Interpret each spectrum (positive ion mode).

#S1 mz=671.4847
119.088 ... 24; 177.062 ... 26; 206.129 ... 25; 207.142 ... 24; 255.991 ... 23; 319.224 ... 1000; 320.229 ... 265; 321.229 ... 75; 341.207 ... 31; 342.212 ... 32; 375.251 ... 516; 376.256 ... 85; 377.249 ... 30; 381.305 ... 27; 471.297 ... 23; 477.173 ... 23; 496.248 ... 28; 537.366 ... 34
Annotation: Tentative composition C39H68NaO7+. Elutes at 437 s.
Annotated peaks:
319.224 = C18H32NaO3+

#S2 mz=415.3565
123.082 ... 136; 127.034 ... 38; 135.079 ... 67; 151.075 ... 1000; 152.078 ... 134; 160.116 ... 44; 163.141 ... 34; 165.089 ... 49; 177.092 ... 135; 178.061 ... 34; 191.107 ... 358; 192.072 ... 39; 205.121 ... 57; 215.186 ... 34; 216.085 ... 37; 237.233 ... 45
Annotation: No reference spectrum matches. Tentative formulas, best first: C28H47O2+ (score 0.58, explains 37%). If C28H47O2+: assigned ions: 205.121 C13H17O2+, 191.107 C12H15O2+, 151.075 C9H11O2+. Elutes at 438 s.

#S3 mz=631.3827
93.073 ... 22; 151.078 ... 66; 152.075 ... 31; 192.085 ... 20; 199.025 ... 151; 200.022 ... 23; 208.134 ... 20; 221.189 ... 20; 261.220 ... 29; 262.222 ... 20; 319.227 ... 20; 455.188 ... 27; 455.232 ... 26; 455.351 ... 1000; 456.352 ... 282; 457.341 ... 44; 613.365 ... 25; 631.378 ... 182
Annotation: Tentative composition C34H56NaO9+. This scan alone may not settle the call. Elutes at 440 s.

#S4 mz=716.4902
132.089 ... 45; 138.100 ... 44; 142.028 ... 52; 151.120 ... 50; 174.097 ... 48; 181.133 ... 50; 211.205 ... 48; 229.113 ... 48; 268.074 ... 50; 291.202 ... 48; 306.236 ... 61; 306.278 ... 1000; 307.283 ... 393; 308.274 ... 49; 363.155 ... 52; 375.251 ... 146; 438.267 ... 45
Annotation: Tentative composition C38H71NO9P+. This scan alone may not settle the call. Elutes at 446 s.
Annotated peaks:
211.205 = C14H27O+
306.278 = C20H36NO+
363.155 = C16H28O7P+
375.251 = C23H35O4+
Ranked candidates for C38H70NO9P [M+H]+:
CCCCCC=CCC=CCCCCCCCC(=O)NCCOP(=O)(O)OCC(COC(C)=O)OC(=O)CCCCCCCCCCCC (0.08)
CCCCCC=CCC=CCCCCCCCC(=O)NCCOP(=O)(O)OCC(COC(=O)CC)OC(=O)CCCCCCCCCCC (0.08)
CCCCCC=CCC=CCCCCCCCC(=O)NCCOP(=O)(O)OCC(COC(=O)CCCCCCCCCCCC)OC(C)=O (0.05)
CCCCCC=CCC=CCCCCCCCC(=O)NCCOP(=O)(O)OCC(COC(=O)CCCCCCCCCCC)OC(=O)CC (0.04)
something else (0.75)

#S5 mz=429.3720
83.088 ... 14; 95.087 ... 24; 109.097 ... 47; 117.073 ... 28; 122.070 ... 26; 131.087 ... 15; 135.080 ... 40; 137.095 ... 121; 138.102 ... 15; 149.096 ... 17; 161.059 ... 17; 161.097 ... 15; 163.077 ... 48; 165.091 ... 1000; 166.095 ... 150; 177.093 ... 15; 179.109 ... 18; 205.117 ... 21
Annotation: Tentative composition C29H49O2+. This scan alone may not settle the call. Elutes at 448 s.
Annotated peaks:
135.080 = C9H11O+
137.095 = C9H13O+
165.091 = C10H13O2+

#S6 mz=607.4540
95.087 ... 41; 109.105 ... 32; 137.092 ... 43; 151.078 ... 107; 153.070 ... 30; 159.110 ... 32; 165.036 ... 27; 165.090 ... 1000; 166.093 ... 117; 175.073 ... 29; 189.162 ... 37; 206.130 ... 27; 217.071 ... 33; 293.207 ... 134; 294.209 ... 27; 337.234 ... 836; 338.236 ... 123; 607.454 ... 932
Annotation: Tentative composition C34H64NaO7+. Elutes at 454 s.
Annotated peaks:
165.090 = C10H13O2+
293.207 = C16H30NaO3+
337.234 = C18H34NaO4+
607.454 = C34H64NaO7+ (precursor)

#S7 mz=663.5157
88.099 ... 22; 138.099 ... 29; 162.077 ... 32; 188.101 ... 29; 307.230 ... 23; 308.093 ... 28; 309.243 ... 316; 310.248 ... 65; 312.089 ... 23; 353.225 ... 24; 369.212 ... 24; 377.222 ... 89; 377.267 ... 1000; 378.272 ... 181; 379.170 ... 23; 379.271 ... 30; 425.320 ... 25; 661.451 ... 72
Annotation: Tentative composition C38H72NaO7+. Elutes at 466 s.
Annotated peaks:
309.243 = C19H33O3+
377.267 = C21H38NaO4+

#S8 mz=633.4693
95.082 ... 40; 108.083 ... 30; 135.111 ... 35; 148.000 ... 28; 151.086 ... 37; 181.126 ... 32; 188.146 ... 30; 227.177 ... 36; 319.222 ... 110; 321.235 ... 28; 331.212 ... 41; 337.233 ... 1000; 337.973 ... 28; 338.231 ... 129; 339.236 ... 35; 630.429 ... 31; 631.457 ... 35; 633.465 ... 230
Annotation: Tentative composition C36H66NaO7+. Elutes at 479 s.
Annotated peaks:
331.212 = C17H31O6+
337.233 = C18H34NaO4+
Ranked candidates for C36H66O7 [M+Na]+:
CCCCCC=CCC(O)C(O)CCCCCCCC(=O)OC(CCCCCCCC(=O)O)C(O)CC=CCCCCC (in silico) (0.06)
CCCCCC=CCC(O)C(O)CCCCCCCC(=O)OC(CC=CCCCCC)C(O)CCCCCCCC(=O)O (in silico) (0.03)
CCCCCCC(O)CC=CCCCCCCC(O)C(=O)OC(CCCCCCC=CCC(O)CCCCCC)C(=O)O (in silico) (0.03)
something else (0.88)

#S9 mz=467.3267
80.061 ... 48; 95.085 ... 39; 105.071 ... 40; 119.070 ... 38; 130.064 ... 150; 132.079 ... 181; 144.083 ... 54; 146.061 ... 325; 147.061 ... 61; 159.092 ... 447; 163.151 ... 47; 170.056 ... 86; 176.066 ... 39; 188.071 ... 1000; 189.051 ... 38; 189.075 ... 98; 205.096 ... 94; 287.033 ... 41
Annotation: Ion formula C29H43N2O3+; adduct and structure open. Likely class: Carboxylic acids and derivatives. This scan alone may not settle the call. Elutes at 481 s.
Annotated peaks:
159.092 = C10H11N2+
188.071 = C11H10NO2+
205.096 = C11H13N2O2+

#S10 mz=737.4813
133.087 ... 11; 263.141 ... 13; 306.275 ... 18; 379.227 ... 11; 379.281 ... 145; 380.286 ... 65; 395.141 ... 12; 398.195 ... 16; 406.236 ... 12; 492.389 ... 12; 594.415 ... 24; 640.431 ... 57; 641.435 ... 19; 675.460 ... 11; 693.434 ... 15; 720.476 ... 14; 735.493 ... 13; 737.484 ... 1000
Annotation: Likely formula C40H66N4O7 ([M+Na]+, ion C40H66N4NaO7+). Another ion of the same compound would help confirm this. Elutes at 496 s.
Annotated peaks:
379.227 = C25H31O3+
693.434 = C38H60N3NaO7+•
720.476 = C40H65N4NaO6+•
737.484 = C40H66N4NaO7+ (precursor)

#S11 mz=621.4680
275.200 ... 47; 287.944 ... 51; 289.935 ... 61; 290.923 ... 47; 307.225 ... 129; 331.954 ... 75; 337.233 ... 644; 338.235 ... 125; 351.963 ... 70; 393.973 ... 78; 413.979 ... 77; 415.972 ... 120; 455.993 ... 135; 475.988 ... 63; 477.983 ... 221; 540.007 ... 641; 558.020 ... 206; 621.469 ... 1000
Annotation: Tentative composition C35H66NaO7+. This scan alone may not settle the call. Elutes at 504 s.

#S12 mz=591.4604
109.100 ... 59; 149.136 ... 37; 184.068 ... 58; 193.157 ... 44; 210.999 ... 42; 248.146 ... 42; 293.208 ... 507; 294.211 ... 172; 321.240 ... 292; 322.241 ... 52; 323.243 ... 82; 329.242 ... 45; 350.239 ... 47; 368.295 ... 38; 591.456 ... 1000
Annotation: Tentative composition C34H64NaO6+. This scan alone may not settle the call. Elutes at 511 s.
Annotated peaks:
109.100 = C8H13+
293.208 = C16H30NaO3+
591.456 = C34H64NaO6+ (precursor)

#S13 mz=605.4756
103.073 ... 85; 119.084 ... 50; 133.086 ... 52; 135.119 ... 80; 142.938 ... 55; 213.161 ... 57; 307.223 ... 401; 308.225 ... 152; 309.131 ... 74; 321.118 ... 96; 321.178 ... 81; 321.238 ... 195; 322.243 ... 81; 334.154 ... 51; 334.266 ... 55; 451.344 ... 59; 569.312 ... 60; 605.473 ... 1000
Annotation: Tentative composition C35H66NaO6+. This scan alone may not settle the call. Elutes at 560 s.

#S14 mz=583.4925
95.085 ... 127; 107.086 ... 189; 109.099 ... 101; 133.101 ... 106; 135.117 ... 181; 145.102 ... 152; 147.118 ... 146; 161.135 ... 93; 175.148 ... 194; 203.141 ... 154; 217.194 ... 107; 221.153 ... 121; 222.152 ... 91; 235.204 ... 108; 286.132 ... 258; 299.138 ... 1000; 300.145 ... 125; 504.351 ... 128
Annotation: Tentative composition C35H67O6+. Another ion of the same compound would help confirm this. Much of the strong signal is not assigned to this ion. Elutes at 562 s.

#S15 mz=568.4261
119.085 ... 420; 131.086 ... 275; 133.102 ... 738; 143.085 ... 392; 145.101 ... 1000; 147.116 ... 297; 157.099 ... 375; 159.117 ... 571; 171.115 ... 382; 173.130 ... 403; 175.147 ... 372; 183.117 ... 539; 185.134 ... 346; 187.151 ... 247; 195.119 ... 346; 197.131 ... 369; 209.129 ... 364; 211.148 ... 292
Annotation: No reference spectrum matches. Formula: undetermined. Fragments with one fitting formula: 159.117 C12H15+, 147.116 C11H15+, 145.101 C11H13+, 143.085 C11H11+, 133.102 C10H13+, 131.086 C10H11+, 119.085 C9H11+. Elutes at 567 s.

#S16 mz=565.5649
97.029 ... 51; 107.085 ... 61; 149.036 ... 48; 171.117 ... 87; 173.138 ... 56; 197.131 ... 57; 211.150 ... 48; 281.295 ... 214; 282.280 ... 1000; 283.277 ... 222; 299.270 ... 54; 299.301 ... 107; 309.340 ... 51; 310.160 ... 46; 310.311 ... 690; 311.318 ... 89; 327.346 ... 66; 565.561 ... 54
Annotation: [M+H]+ of C36H72N2O2; probably N-[2-(hexadecanoylamino)ethyl]octadecanamide, CCCCCCCCCCCCCCCCCC(=O)NCCNC(=O)CCCCCCCCCCCCCCC or a near isomer. Elutes at 599 s.
Annotated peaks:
97.029 = C5H5O2+
107.085 = C8H11+
171.117 = C13H15+
281.295 = C18H37N2+
282.280 = C18H36NO+
299.270 = C17H35N2O2+
310.311 = C20H40NO+
565.561 = C36H73N2O2+ (precursor)
Ranked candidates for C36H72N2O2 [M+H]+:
N-[2-(hexadecanoylamino)ethyl]octadecanamide, CCCCCCCCCCCCCCCCCC(=O)NCCNC(=O)CCCCCCCCCCCCCCC (0.71)
something else (0.29)

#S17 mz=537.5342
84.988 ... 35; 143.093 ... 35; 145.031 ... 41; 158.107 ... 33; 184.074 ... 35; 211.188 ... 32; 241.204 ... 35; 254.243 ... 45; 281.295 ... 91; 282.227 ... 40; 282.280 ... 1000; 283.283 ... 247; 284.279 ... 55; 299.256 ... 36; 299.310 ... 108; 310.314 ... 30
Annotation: Likely formula C34H68N2O2 ([M+H]+, ion C34H69N2O2+). This scan alone may not settle the call. Elutes at 609 s.
Annotated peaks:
281.295 = C18H37N2+
282.280 = C18H36NO+
Ranked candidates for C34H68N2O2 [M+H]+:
N-[2-(hexadecanoylamino)ethyl]hexadecanamide, CCCCCCCCCCCCCCCC(=O)NCCNC(=O)CCCCCCCCCCCCCCC (0.45)
something else (0.55)

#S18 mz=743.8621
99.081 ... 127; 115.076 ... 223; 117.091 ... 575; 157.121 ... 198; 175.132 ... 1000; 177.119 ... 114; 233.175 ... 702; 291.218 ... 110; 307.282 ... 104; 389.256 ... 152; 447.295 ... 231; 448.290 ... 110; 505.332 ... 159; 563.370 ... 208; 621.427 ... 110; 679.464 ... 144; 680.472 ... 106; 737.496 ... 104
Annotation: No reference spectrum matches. Formula: undetermined. Fragments with one fitting formula: 117.091 C6H13O2+, 115.076 C6H11O2+, 99.081 C6H11O+. Elutes at 610 s.

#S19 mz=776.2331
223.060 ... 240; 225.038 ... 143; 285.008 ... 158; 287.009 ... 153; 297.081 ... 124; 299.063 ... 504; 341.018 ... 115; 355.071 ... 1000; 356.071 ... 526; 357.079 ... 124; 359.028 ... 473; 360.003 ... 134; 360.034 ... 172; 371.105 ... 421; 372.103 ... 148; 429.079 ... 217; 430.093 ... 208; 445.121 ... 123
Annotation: Reads as siloxane background ion. Elutes at 614 s.

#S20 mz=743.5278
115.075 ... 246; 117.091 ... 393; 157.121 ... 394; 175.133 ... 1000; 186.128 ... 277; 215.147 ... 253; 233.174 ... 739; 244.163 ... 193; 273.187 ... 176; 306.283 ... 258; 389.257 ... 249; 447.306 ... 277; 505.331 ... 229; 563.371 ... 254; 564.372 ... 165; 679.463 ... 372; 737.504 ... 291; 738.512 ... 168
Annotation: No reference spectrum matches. Formula: undetermined. Fragments with one fitting formula: 117.091 C6H13O2+, 115.075 C6H11O2+. Elutes at 632 s.

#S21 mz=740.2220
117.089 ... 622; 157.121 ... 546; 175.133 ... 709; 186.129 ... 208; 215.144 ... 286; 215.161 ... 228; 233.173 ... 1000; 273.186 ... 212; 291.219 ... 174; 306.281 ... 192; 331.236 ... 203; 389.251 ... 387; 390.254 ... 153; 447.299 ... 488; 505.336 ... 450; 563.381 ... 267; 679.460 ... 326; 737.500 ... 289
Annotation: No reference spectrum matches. Formula: undetermined. Elutes at 637 s.

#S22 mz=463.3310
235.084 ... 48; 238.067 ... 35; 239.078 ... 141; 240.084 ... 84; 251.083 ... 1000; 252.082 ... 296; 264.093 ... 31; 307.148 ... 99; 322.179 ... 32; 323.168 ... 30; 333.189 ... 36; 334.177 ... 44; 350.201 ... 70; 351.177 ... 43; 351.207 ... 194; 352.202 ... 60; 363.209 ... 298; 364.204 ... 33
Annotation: Likely formula C30H42N2O2 ([M+H]+, ion C30H43N2O2+). This scan alone may not settle the call. Elutes at 641 s.
Annotated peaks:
251.083 = C15H11N2O2+
351.207 = C22H27N2O2+
Ranked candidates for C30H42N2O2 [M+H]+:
1,4-bis(2-ethylhexylamino)anthracene-9,10-dione, CCCCC(CC)CNc1ccc(NCC(CC)CCCC)c2c1C(=O)c1ccccc1C2=O (0.15)
1,4-bis(octylamino)anthracene-9,10-dione, CCCCCCCCNc1ccc(NCCCCCCCC)c2c1C(=O)c1ccccc1C2=O (0.12)
something else (0.73)

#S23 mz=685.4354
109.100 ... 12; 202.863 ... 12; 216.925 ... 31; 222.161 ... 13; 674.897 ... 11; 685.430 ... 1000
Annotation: Ion formula C42H63NaO4P+; adduct and structure open. Another ion of the same compound would help confirm this. Elutes at 702 s.

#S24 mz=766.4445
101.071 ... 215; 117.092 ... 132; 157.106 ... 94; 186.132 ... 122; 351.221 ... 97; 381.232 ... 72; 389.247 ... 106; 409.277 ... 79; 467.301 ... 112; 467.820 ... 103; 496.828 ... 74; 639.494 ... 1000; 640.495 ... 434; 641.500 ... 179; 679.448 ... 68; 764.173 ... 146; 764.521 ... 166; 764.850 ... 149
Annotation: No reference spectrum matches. Formula: undetermined. Fragments with one fitting formula: 117.092 C6H13O2+, 101.071 C4H9N2O+. Elutes at 703 s.

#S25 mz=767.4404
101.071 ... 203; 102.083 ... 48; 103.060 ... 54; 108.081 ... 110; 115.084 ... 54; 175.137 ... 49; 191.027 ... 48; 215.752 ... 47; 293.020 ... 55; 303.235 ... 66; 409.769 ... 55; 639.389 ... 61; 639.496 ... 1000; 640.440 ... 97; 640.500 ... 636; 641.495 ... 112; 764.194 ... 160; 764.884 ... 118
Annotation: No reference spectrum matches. Formula: undetermined. Fragments with one fitting formula: 108.081 C7H10N+, 101.071 C4H9N2O+. Elutes at 704 s.

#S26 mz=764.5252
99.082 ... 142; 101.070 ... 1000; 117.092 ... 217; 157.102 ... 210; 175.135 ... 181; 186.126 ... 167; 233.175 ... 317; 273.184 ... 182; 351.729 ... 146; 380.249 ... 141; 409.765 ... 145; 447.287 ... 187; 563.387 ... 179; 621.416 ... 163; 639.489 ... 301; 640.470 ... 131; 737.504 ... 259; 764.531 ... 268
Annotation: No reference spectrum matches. Formula: undetermined. Fragments with one fitting formula: 117.092 C6H13O2+, 101.070 C4H9N2O+. Elutes at 710 s.

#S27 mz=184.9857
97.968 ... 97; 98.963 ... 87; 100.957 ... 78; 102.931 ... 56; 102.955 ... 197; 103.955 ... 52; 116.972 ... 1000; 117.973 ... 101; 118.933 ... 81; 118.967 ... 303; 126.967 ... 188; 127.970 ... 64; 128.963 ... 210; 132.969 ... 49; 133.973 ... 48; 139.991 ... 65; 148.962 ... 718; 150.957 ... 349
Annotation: Reads as inorganic or metal-containing ion. Elutes at 820 s.

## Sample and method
Organism: Mus musculus
Acquired on: maXis
Preparation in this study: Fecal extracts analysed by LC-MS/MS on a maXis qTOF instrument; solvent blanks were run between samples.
This injection: treatment: antibiotics (ampicillin, vancomycin, neomycin, metronidazole) and bile acid gavage; method: maXis qTOF, LC-MS/MS; material: feces
Project: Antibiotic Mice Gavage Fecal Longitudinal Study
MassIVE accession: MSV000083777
